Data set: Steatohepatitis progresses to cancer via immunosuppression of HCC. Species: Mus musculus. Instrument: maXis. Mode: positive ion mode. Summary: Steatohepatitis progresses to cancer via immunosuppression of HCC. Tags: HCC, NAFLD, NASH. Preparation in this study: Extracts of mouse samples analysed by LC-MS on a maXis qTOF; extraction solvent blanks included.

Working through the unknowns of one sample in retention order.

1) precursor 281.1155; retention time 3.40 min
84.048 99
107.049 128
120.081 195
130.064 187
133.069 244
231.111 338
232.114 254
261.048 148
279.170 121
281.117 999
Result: Unassigned.

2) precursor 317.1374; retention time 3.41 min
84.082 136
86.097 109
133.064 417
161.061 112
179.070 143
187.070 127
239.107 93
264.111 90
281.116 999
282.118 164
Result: Losses from the precursor: 2 H2O to 281.116. Fragments with one fitting formula: 86.097 C5H12N+.

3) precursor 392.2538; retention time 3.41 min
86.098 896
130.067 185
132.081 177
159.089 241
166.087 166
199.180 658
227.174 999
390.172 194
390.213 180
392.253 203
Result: Best ion formula, uncertain: C21H34N3O4+. This scan alone may not settle the call. Estimated probability 0.81.
Possible structures for C21H33N3O4 [M+H]+ (probability): Leu-Leu-Phe, CC(C)CC(N)C(=O)NC(CC(C)C)C(=O)NC(Cc1ccccc1)C(=O)O 0.09; Ile-Phe-Ile, CCC(C)C(N)C(=O)NC(Cc1ccccc1)C(=O)NC(C(=O)O)C(C)CC 0.04; Ile-Leu-Phe, CCC(C)C(N)C(=O)NC(CC(C)C)C(=O)NC(Cc1ccccc1)C(=O)O 0.03; Leu-Ile-Phe, CCC(C)C(NC(=O)C(N)CC(C)C)C(=O)NC(Cc1ccccc1)C(=O)O 0.03; Ile-Phe-Leu, CCC(C)C(N)C(=O)NC(Cc1ccccc1)C(=O)NC(CC(C)C)C(=O)O 0.03; something else 0.78
Fragment ions: 132.081 = C9H10N+; 166.087 = C9H12NO2+; 199.180 = C11H23N2O+; 227.174 = C12H23N2O2+; 392.253 = C21H34N3O4+ (precursor)

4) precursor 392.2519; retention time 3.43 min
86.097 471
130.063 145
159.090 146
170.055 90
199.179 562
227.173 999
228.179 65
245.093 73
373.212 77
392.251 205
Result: [M+H]+ of C21H33N3O4; a weak lead is Leu-Leu-Phe, CC(C)CC(N)C(=O)NC(CC(C)C)C(=O)NC(Cc1ccccc1)C(=O)O or something close to it. Estimated probability 0.52.
Possible structures for C21H33N3O4 [M+H]+ (probability): Leu-Leu-Phe, CC(C)CC(N)C(=O)NC(CC(C)C)C(=O)NC(Cc1ccccc1)C(=O)O 0.06; Ile-Leu-Phe, CCC(C)C(N)C(=O)NC(CC(C)C)C(=O)NC(Cc1ccccc1)C(=O)O 0.06; Ile-Ile-Phe, CCC(C)C(N)C(=O)NC(C(=O)NC(Cc1ccccc1)C(=O)O)C(C)CC 0.04; Leu-Ile-Phe, CCC(C)C(NC(=O)C(N)CC(C)C)C(=O)NC(Cc1ccccc1)C(=O)O 0.04; something else 0.80
Fragment ions: 86.097 = C5H12N+; 159.090 = C10H11N2+; 170.055 = C6H8N3O3+; 199.179 = C11H23N2O+; 227.173 = C12H23N2O2+; 392.251 = C21H34N3O4+ (precursor)

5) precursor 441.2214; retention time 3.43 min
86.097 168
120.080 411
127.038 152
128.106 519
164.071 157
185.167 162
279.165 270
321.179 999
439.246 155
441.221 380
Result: Fragments with one fitting formula: 120.080 C8H10N+, 86.097 C5H12N+.

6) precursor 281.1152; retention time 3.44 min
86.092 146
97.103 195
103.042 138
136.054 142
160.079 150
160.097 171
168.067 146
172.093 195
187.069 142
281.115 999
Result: Best ion formula, uncertain: C18H17O3+. This scan alone may not settle the call. Some main peaks are unassigned, so the spectrum may be mixed.

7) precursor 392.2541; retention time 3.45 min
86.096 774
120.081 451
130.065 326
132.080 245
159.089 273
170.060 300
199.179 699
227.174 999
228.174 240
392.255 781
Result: [M+H]+ of C21H33N3O4; a weak lead is Phe-Leu-Leu, CC(C)CC(NC(=O)C(CC(C)C)NC(=O)C(N)Cc1ccccc1)C(=O)O or something close to it. This scan alone may not settle the call. Estimated probability 0.50.
Possible structures for C21H33N3O4 [M+H]+ (probability): Phe-Leu-Leu, CC(C)CC(NC(=O)C(CC(C)C)NC(=O)C(N)Cc1ccccc1)C(=O)O 0.19; Phe-Ile-Leu, CCC(C)C(NC(=O)C(N)Cc1ccccc1)C(=O)NC(CC(C)C)C(=O)O 0.12; Phe-Leu-Ile, CCC(C)C(NC(=O)C(CC(C)C)NC(=O)C(N)Cc1ccccc1)C(=O)O 0.06; Phe-Ile-Ile, CCC(C)C(NC(=O)C(NC(=O)C(N)Cc1ccccc1)C(C)CC)C(=O)O 0.04; something else 0.59
Fragment ions: 86.096 = C5H12N+; 120.081 = C8H10N+; 130.065 = C9H8N+; 132.080 = C9H10N+; 170.060 = C11H8NO+; 199.179 = C11H23N2O+; 227.174 = C12H23N2O2+; 228.174 = C16H22N+; 392.255 = C21H34N3O4+ (precursor)

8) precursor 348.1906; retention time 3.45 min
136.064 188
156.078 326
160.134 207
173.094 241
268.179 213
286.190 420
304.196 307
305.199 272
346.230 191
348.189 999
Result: Best ion formula, uncertain: C18H26N3O4+. Another ion of the same compound would help confirm this.
